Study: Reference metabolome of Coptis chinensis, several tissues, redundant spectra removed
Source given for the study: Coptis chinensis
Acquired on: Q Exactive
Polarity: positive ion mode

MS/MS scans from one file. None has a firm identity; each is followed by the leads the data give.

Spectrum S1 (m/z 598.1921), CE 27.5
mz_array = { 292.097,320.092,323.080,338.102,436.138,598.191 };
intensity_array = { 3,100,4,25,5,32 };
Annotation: Ranked ion formulas (unconfirmed): C30H32NO12+ (score 0.67, explains 100%). Assuming C30H32NO12+: fragment formulas: 338.102 C19H16NO5+, 320.092 C19H14NO4+. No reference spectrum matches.

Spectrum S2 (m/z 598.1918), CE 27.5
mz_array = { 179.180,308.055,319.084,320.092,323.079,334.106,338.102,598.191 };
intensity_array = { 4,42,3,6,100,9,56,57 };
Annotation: Ranked ion formulas (unconfirmed): C30H32NO12+ (score 0.62, explains 97%). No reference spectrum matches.

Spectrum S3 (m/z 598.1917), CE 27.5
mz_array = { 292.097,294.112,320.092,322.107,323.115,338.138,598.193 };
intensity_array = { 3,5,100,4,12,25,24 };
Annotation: Ranked ion formulas (unconfirmed): C30H32NO12+ (score 0.68, explains 100%). Assuming C30H32NO12+: assigned ions: 338.138 C20H20NO4+, 320.092 C19H14NO4+. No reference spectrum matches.
